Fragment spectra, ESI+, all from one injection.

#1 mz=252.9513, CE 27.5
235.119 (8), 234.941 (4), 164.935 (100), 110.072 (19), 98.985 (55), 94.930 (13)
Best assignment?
Formula candidates: C4H7KO8P+ 0.52. The first would be C4H7O8P as [M+K]+. If C4H7KO8P+: main product ions: 234.941 C4H5KO7P+, 164.935 CH3KO5P+. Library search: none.

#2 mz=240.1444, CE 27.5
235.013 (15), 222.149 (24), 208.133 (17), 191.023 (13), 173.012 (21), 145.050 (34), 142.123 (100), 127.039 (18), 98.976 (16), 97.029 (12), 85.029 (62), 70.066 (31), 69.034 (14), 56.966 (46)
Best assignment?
Best ion formula, uncertain: C9H22NO6+.
Annotated peaks: m/z 69.034 C4H5O+ | m/z 85.029 C4H5O2+ | m/z 97.029 C5H5O2+ | m/z 127.039 C6H7O3+ | m/z 145.050 C6H9O4+ (C3H13NO2 lost)

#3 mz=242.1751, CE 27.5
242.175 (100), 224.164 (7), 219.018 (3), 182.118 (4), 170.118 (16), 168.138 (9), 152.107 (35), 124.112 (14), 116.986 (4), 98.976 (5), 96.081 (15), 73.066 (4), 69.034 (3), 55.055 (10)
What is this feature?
C13H24NO3+; most likely C13H23NO3 as [M+H]+. No structure assigned.
Annotated peaks: m/z 55.055 C4H7+ | m/z 69.034 C4H5O+ | m/z 73.066 C4H9O+ | m/z 96.081 C6H10N+ | m/z 124.112 C8H14N+ | m/z 152.107 C9H14NO+ (C4H10O2 lost) | m/z 168.138 C10H18NO+ (C3H6O2 lost) | m/z 170.118 C9H16NO2+ (C4H8O lost) | m/z 182.118 C10H16NO2+ (C3H8O lost) | m/z 224.164 C13H22NO2+ (H2O lost) | m/z 242.175 precursor

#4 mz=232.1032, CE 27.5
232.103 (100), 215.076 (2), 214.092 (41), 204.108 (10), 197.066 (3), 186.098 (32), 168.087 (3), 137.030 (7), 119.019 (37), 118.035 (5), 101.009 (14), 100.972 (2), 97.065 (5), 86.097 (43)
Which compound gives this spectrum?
Neutral losses: H2O to 214.092, CO to 204.108, CH2O2 to 186.098. No formula scored well. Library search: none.

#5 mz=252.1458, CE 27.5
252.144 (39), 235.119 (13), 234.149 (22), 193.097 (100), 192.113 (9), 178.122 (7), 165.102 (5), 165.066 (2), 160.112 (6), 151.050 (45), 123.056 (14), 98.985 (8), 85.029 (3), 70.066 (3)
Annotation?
C11H18N5O2+; most likely C11H17N5O2 as [M+H]+. No structure assigned. Class: Carboxylic acids and derivatives.
Annotated peaks: m/z 123.056 C6H7N2O+ | m/z 151.050 C7H7N2O2+ | m/z 165.102 C9H13N2O+ (C2H5N3O lost) | m/z 192.113 C10H14N3O+ (CH4N2O lost) | m/z 193.097 C10H13N2O2+ (CH5N3 lost) | m/z 235.119 C11H15N4O2+ (NH3 lost) | m/z 252.144 precursor
Ranked candidates for C11H17N5O2 [M+H]+: verpacamide B, N=C(N)NCCCC1NC(=O)C2=CCCN2C1=O: 0.38 | other: 0.62

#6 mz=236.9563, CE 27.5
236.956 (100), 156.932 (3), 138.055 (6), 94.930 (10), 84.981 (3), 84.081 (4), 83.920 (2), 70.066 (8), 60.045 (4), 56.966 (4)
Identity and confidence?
No formula scored well. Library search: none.

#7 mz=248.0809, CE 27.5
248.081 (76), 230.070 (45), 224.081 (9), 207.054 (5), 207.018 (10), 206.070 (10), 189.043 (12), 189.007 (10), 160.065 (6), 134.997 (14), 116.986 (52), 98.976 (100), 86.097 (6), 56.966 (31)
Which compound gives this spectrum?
Reads as calcium adduct ion (CaC8H18NO5+).

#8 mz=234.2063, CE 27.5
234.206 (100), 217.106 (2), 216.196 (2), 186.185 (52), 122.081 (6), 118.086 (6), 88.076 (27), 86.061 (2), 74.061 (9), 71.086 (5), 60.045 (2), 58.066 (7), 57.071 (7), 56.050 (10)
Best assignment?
Tentatively N,N-bis(2-hydroxyethyl)octan-1-amine oxide, CCCCCCCC[N+]([O-])(CCO)CCO (C12H27NO3, [M+H]+). Class: Organonitrogen compounds.
Annotated peaks: m/z 56.050 C3H6N+ | m/z 57.071 C4H9+ | m/z 58.066 C3H8N+ | m/z 71.086 C5H11+ | m/z 74.061 C3H8NO+ | m/z 88.076 C4H10NO+ | m/z 118.086 C5H12NO2+ | m/z 122.081 C4H12NO3+ | m/z 186.185 C11H24NO+ (CH4O2 lost) | m/z 234.206 precursor
Ranked candidates for C12H27NO3 [M+H]+: N,N-bis(2-hydroxyethyl)octan-1-amine oxide, CCCCCCCC[N+]([O-])(CCO)CCO: 0.53 | CCCCC(CC)C[N+]([O-])(CCO)CCO (in silico): 0.03 | other: 0.44

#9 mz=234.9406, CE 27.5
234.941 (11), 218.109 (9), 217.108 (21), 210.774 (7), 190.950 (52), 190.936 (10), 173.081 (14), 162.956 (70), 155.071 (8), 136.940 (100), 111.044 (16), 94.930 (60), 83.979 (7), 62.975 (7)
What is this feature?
Likely inorganic or metal-containing ion.

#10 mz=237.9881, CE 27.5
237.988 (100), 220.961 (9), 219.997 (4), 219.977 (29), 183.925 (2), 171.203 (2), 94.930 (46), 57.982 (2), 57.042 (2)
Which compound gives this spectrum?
Likely inorganic or metal-containing ion.

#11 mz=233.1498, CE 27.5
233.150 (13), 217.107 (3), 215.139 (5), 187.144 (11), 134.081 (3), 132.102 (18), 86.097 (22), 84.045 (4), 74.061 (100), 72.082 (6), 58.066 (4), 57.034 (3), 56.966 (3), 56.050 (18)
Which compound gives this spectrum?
C10H21N2O4+; most likely C10H20N2O4 as [M+H]+. No structure assigned. Class: Carboxylic acids and derivatives.
Annotated peaks: m/z 56.050 C3H6N+ | m/z 58.066 C3H8N+ | m/z 72.082 C4H10N+ | m/z 74.061 C3H8NO+ | m/z 86.097 C5H12N+ | m/z 132.102 C6H14NO2+ | m/z 187.144 C9H19N2O2+ (CH2O2 lost) | m/z 215.139 C10H19N2O3+ (H2O lost) | m/z 233.150 precursor
Ranked candidates for C10H20N2O4 [M+H]+: Threonylleucine, CC(C)CC(NC(=O)C(N)C(C)O)C(=O)O: 0.30 | Thr-Ile, CCC(C)C(NC(=O)C(N)C(C)O)C(=O)O: 0.10 | other: 0.60

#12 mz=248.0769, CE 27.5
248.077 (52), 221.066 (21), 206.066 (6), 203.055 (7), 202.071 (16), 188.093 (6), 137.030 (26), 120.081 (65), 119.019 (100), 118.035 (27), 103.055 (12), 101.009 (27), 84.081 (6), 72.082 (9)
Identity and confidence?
Neutral losses: HCN to 221.066, CH2O2 to 202.071. Low-mass fragments fit 84.081 C5H10N+. No formula scored well. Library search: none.

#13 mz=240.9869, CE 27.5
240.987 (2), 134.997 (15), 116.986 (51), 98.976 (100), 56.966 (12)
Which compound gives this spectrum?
Likely inorganic or metal-containing ion.

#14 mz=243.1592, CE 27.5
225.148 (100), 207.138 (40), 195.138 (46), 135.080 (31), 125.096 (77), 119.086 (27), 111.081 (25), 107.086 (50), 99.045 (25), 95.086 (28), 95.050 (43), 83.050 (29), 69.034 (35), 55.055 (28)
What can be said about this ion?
C13H23O4+; most likely C13H22O4 as [M+H]+. No structure assigned.
Annotated peaks: m/z 55.055 C4H7+ | m/z 69.034 C4H5O+ | m/z 83.050 C5H7O+ | m/z 95.050 C6H7O+ | m/z 95.086 C7H11+ | m/z 99.045 C5H7O2+ | m/z 107.086 C8H11+ | m/z 111.081 C7H11O+ | m/z 119.086 C9H11+ | m/z 125.096 C8H13O+ | m/z 195.138 C12H19O2+ (CH4O2 lost) | m/z 207.138 C13H19O2+ (2 H2O lost) | m/z 225.148 C13H21O3+ (H2O lost)

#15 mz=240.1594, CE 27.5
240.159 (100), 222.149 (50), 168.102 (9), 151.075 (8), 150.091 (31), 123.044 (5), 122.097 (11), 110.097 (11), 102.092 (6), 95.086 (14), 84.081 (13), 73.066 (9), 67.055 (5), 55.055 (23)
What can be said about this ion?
C13H22NO3+; most likely C13H21NO3 as [M+H]+. No structure assigned.
Annotated peaks: m/z 55.055 C4H7+ | m/z 67.055 C5H7+ | m/z 73.066 C4H9O+ | m/z 84.081 C5H10N+ | m/z 95.086 C7H11+ | m/z 102.092 C5H12NO+ | m/z 110.097 C7H12N+ | m/z 122.097 C8H12N+ | m/z 123.044 C7H7O2+ | m/z 150.091 C9H12NO+ (C4H10O2 lost) | m/z 151.075 C9H11O2+ (C4H11NO lost) | m/z 168.102 C9H14NO2+ (C4H8O lost) | m/z 222.149 C13H20NO2+ (H2O lost) | m/z 240.159 precursor

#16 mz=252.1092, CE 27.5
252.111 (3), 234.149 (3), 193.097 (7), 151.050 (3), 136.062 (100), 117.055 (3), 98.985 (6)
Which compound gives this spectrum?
Tentatively Deoxyadenosine, Nc1ncnc2c1ncn2C1CC(O)C(CO)O1 (C10H13N5O3, [M+H]+).
Annotated peaks: m/z 136.062 C5H6N5+ | m/z 252.111 precursor
Ranked candidates for C10H13N5O3 [M+H]+: Deoxyadenosine, Nc1ncnc2c1ncn2C1CC(O)C(CO)O1: 0.55 | 5'-deoxyadenosine, CC1OC(n2cnc3c(N)ncnc32)C(O)C1O: 0.05 | other: 0.40

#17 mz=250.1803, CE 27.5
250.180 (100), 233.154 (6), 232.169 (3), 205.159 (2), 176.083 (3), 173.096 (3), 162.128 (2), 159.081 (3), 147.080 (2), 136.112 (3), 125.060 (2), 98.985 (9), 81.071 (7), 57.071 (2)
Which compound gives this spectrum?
C15H24NO2+; most likely C15H23NO2 as [M+H]+. No structure assigned.
Annotated peaks: m/z 57.071 C4H9+ | m/z 81.071 C6H9+ | m/z 125.060 C7H9O2+ | m/z 136.112 C9H14N+ | m/z 147.080 C10H11O+ | m/z 162.128 C11H16N+ (C4H8O2 lost) | m/z 173.096 C12H13O+ (C3H11NO lost) | m/z 176.083 C11H12O2+• | m/z 205.159 C14H21O+ (CH3NO lost) | m/z 232.169 C15H22NO+ (H2O lost) | m/z 233.154 C15H21O2+ (NH3 lost) | m/z 250.180 precursor

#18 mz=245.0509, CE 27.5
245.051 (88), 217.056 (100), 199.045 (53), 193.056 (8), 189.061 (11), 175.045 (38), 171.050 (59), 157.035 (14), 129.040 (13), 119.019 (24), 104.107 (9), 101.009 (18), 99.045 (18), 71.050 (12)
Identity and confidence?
Neutral losses: CO to 217.056, CH2O2 to 199.045, C2H2O3 to 171.050. No formula scored well. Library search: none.

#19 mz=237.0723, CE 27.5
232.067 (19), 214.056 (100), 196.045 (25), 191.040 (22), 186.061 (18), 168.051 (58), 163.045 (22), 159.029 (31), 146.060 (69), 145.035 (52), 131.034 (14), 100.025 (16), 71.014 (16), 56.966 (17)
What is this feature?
Low-mass fragments fit 159.029 C6H7O5+, 131.034 C5H7O4+. No formula scored well. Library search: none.

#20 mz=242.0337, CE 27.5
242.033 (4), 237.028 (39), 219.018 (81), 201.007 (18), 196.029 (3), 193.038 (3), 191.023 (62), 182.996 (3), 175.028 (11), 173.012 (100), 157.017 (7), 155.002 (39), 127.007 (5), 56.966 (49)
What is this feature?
Likely metal adduct ion.

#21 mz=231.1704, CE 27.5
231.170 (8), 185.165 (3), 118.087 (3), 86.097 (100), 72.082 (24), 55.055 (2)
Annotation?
[M+H]+ of C11H22N2O3; a weak lead is H-Ile-Val-OH, CCC(C)C(N)C(=O)NC(C(=O)O)C(C)C or something close to it. Class: Carboxylic acids and derivatives.
Annotated peaks: m/z 72.082 C4H10N+ | m/z 86.097 C5H12N+ | m/z 231.170 precursor
Ranked candidates for C11H22N2O3 [M+H]+: H-Ile-Val-OH, CCC(C)C(N)C(=O)NC(C(=O)O)C(C)C: 0.52 | Leucylvaline, CC(C)CC(N)C(=O)NC(C(=O)O)C(C)C: 0.06 | other: 0.42

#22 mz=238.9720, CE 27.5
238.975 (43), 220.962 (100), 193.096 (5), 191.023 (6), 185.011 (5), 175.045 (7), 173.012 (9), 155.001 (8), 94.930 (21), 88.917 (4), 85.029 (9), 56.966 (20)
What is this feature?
Neutral losses: H2O to 220.962. Formula candidates: C4H9KO7P+ 0.21. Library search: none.

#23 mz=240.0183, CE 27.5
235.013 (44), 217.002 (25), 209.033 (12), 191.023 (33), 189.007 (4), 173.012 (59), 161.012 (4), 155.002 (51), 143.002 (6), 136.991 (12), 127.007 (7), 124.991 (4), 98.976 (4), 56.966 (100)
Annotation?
Likely metal adduct ion.

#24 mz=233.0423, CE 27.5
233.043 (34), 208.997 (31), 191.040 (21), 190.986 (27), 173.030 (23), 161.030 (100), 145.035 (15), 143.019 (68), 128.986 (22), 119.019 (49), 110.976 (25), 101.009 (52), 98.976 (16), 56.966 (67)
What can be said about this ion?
Reads as calcium adduct ion (CaC4H14N2O5Na+).

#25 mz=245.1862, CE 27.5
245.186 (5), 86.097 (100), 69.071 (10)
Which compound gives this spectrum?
[M+H]+ of C12H24N2O3; a weak lead is H-Leu-Ile-OH, CCC(C)C(NC(=O)C(N)CC(C)C)C(=O)O or something close to it. Class: Carboxylic acids and derivatives.
Annotated peaks: m/z 69.071 C5H9+ | m/z 86.097 C5H12N+ | m/z 245.186 precursor
Ranked candidates for C12H24N2O3 [M+H]+: Isoleucylisoleucine, CCC(C)C(N)C(=O)NC(C(=O)O)C(C)CC: 0.06 | Leucylleucine, CC(C)CC(N)C(=O)NC(CC(C)C)C(=O)O: 0.05 | H-Leu-Ile-OH, CCC(C)C(NC(=O)C(N)CC(C)C)C(=O)O: 0.05 | H-Ile-Leu-OH, CCC(C)C(N)C(=O)NC(CC(C)C)C(=O)O: 0.04 | other: 0.80

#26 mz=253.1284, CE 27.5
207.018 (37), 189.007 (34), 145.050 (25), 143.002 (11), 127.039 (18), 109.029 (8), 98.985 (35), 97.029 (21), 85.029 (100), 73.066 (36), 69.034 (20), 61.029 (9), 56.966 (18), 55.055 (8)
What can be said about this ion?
Best ion formula, uncertain: C10H21O7+. The call may need more than this one scan.
Annotated peaks: m/z 55.055 C4H7+ | m/z 61.029 C2H5O2+ | m/z 69.034 C4H5O+ | m/z 73.066 C4H9O+ | m/z 85.029 C4H5O2+ | m/z 97.029 C5H5O2+ | m/z 109.029 C6H5O2+ | m/z 127.039 C6H7O3+

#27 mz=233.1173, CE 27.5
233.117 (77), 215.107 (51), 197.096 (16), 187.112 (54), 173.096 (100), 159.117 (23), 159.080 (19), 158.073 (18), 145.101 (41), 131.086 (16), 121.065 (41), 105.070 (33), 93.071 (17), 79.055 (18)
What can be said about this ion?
C14H17O3+; most likely C14H16O3 as [M+H]+. No structure assigned.
Annotated peaks: m/z 79.055 C6H7+ | m/z 93.071 C7H9+ | m/z 105.070 C8H9+ | m/z 121.065 C8H9O+ | m/z 131.086 C10H11+ | m/z 145.101 C11H13+ (C3H4O3 lost) | m/z 158.073 C11H10O+• | m/z 159.080 C11H11O+ (C3H6O2 lost) | m/z 159.117 C12H15+ (C2H2O3 lost) | m/z 173.096 C12H13O+ (C2H4O2 lost) | m/z 187.112 C13H15O+ (CH2O2 lost) | m/z 197.096 C14H13O+ (2 H2O lost) | m/z 215.107 C14H15O2+ (H2O lost) | m/z 233.117 precursor

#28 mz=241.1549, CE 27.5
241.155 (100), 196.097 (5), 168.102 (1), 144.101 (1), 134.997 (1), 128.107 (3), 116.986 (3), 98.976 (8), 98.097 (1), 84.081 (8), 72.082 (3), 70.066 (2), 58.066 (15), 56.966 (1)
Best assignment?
Best ion formula, uncertain: C12H21N2O3+. The call may need more than this one scan.
Annotated peaks: m/z 58.066 C3H8N+ | m/z 70.066 C4H8N+ | m/z 72.082 C4H10N+ | m/z 84.081 C5H10N+ | m/z 98.097 C6H12N+ | m/z 128.107 C7H14NO+ | m/z 144.101 C7H14NO2+ (C5H7NO lost) | m/z 168.102 C9H14NO2+ (C3H7NO lost) | m/z 196.097 C10H14NO3+ (C2H7N lost) | m/z 241.155 precursor

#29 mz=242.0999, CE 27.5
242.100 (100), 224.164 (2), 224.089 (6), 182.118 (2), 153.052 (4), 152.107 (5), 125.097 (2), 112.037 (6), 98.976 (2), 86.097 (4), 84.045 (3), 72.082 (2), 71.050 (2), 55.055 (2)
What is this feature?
C9H17NNaO5+; most likely C9H17NO5 as [M+Na]+. No structure assigned.
Annotated peaks: m/z 55.055 C4H7+ | m/z 71.050 C4H7O+ | m/z 72.082 C4H10N+ | m/z 84.045 C4H6NO+ | m/z 86.097 C5H12N+ | m/z 112.037 C3H7NNaO2+ | m/z 125.097 C8H13O+ | m/z 153.052 C6H10NaO3+ (C3H7NO2 lost) | m/z 224.089 C9H15NNaO4+ (H2O lost) | m/z 242.100 precursor
Ranked candidates for C9H17NO5 [M+Na]+: pantothenic acid, CC(C)(CO)C(O)C(=O)NCCC(=O)O: 0.34 | other: 0.66

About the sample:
Source given for the study: Stemona japonica
Mass spectrometer: Q Exactive
Study: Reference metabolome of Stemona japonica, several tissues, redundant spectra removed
